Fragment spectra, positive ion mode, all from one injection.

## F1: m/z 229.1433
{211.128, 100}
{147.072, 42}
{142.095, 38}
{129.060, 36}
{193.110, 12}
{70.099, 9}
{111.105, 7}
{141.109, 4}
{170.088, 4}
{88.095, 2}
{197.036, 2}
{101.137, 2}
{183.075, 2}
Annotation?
Ion formula probably C12H21O4+. A better scan would help confirm this. Some main peaks are unassigned, so the spectrum may be mixed. Retention time: 249 s.

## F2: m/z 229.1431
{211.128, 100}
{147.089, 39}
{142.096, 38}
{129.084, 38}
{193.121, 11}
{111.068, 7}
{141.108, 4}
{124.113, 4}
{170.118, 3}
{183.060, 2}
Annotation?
Ion formula probably C12H21O4+. A better scan would help confirm this. Some main peaks are unassigned, so the spectrum may be mixed. Retention time: 251 s.

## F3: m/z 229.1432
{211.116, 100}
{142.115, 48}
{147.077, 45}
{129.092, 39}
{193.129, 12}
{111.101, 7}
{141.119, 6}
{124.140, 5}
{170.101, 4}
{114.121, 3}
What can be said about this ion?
Ion formula probably C12H21O4+. A better scan would help confirm this. Some main peaks are unassigned, so the spectrum may be mixed. Retention time: 235 s.

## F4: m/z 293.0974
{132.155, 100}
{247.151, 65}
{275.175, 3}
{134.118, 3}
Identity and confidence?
Ion formula probably C10H17N2O8+. This ion alone may not settle the call. Some main peaks are unassigned, so the spectrum may be mixed. Retention time: 228 s.

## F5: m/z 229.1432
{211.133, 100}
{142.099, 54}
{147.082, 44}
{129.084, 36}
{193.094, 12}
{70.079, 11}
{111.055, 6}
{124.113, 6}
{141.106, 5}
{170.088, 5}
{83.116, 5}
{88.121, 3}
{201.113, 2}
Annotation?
Ion formula probably C12H21O4+. (p = 0.72). Retention time: 230 s.
Annotated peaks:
- 211.133: C12H19O3+ loss of H2O

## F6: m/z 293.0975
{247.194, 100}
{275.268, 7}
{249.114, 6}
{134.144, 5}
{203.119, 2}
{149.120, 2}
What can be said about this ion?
Ion formula probably C10H17N2O8+. This ion alone may not settle the call. Some main peaks are unassigned, so the spectrum may be mixed. Retention time: 246 s.

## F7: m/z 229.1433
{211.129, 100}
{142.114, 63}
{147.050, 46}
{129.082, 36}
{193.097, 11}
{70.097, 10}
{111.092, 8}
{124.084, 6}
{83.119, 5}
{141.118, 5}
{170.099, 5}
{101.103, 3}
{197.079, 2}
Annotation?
Ion formula probably C12H21O4+. A better scan would help confirm this. Some main peaks are unassigned, so the spectrum may be mixed. Retention time: 225 s.

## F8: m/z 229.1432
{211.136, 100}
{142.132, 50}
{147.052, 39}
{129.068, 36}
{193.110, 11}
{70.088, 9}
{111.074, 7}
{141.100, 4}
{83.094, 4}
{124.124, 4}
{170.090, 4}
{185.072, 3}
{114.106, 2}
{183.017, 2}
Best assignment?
Ion formula probably C12H21O4+. A better scan would help confirm this. Some main peaks are unassigned, so the spectrum may be mixed. Retention time: 234 s.

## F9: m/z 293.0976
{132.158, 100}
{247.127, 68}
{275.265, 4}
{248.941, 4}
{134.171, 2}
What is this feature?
Ion formula probably C10H17N2O8+. This ion alone may not settle the call. Some main peaks are unassigned, so the spectrum may be mixed. Retention time: 244 s.

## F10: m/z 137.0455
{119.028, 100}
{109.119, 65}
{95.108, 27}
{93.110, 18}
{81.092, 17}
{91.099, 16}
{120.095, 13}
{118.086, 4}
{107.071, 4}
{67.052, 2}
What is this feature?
Ion formula probably C5H5N4O+. A better scan would help confirm this. Some main peaks are unassigned, so the spectrum may be mixed. Retention time: 225 s.

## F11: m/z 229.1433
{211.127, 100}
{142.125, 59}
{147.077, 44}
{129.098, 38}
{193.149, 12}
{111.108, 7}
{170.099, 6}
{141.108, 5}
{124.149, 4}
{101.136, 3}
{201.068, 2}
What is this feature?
Ion formula probably C12H21O4+. A better scan would help confirm this. Some main peaks are unassigned, so the spectrum may be mixed. Retention time: 227 s.

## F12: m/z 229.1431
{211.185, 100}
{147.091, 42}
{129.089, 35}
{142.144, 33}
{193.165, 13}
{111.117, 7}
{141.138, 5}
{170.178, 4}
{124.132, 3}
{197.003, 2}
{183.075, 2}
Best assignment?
Ion formula probably C12H21O4+. A better scan would help confirm this. Some main peaks are unassigned, so the spectrum may be mixed. Retention time: 253 s.

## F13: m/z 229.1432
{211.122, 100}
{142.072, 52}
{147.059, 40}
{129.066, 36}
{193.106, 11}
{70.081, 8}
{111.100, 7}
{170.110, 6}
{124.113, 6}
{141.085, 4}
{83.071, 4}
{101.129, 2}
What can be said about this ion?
Ion formula probably C12H21O4+. A better scan would help confirm this. Some main peaks are unassigned, so the spectrum may be mixed. Retention time: 233 s.

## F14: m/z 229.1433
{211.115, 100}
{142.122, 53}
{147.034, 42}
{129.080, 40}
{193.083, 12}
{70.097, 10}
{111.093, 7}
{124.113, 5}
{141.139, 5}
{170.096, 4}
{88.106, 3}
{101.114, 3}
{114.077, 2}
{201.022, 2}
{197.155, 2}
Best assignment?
Ion formula probably C12H21O4+. A better scan would help confirm this. Some main peaks are unassigned, so the spectrum may be mixed. Retention time: 231 s.

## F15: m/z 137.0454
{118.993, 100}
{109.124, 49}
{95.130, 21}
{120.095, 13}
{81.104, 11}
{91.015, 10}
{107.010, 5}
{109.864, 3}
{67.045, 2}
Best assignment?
Ion formula probably C4H9O5+. A better scan would help confirm this. Some main peaks are unassigned, so the spectrum may be mixed. Retention time: 228 s.

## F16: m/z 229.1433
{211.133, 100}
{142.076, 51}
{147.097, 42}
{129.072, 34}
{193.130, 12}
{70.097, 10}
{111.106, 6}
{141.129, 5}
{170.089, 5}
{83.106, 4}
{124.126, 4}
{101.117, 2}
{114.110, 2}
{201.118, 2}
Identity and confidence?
Ion formula C12H21O4+; adduct and structure open. A better scan would help confirm this. (p = 0.91). Retention time: 228 s.
Annotated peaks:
- 211.133: C12H19O3+ loss of H2O

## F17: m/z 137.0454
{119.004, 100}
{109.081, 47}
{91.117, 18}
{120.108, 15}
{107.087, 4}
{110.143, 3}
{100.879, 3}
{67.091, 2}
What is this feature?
Ion formula probably C5H5N4O+. A better scan would help confirm this. Some main peaks are unassigned, so the spectrum may be mixed. Retention time: 231 s.

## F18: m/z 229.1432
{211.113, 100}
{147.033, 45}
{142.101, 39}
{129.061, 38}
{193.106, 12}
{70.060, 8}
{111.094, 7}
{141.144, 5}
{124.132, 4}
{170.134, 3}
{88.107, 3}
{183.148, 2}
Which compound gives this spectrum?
Ion formula probably C12H21O4+. A better scan would help confirm this. Some main peaks are unassigned, so the spectrum may be mixed. Retention time: 252 s.

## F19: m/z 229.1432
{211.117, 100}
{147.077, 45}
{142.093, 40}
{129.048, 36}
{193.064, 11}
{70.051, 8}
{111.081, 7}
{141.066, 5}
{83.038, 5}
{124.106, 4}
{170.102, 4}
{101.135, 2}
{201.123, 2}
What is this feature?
Ion formula probably C12H21O4+. A better scan would help confirm this. Some main peaks are unassigned, so the spectrum may be mixed. Retention time: 250 s.

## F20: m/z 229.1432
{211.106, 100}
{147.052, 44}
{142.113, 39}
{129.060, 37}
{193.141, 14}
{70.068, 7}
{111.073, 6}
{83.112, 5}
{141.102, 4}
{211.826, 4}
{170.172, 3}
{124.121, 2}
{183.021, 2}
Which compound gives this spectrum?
Ion formula probably C12H21O4+. A better scan would help confirm this. Some main peaks are unassigned, so the spectrum may be mixed. Retention time: 252 s.

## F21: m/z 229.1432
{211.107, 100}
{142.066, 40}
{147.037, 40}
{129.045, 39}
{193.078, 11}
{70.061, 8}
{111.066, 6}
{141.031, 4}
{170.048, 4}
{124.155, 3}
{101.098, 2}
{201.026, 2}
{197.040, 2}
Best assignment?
Ion formula probably C12H21O4+. A better scan would help confirm this. Some main peaks are unassigned, so the spectrum may be mixed. Retention time: 248 s.

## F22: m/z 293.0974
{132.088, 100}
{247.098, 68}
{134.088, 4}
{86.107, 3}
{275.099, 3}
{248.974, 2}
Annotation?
Likely EDTA, O=C(O)CN(CCN(CC(=O)O)CC(=O)O)CC(=O)O (C10H16N2O8, [M+H]+). This ion alone may not settle the call. (p = 0.77). Retention time: 226 s.

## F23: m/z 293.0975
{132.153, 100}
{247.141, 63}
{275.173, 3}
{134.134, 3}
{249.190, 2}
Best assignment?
Ion formula probably C10H17N2O8+. This ion alone may not settle the call. Some main peaks are unassigned, so the spectrum may be mixed. Retention time: 237 s.

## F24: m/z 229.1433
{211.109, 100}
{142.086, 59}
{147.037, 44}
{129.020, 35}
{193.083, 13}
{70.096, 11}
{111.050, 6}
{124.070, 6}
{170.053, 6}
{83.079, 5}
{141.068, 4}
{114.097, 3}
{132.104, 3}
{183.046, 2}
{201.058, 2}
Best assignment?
Ion formula probably C12H21O4+. A better scan would help confirm this. Some main peaks are unassigned, so the spectrum may be mixed. Retention time: 229 s.

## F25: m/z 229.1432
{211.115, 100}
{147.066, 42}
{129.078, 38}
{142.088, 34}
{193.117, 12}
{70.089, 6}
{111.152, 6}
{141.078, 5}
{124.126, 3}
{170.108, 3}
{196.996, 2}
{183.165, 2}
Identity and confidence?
Ion formula C12H21O4+; adduct and structure open. A better scan would help confirm this. Some main peaks are unassigned, so the spectrum may be mixed. Retention time: 254 s.

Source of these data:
Source: Homo sapiens
MS platform: LTQ Orbitrap Velos (Thermo Scientific)
Sample metadata: material: maternal plasma
Title: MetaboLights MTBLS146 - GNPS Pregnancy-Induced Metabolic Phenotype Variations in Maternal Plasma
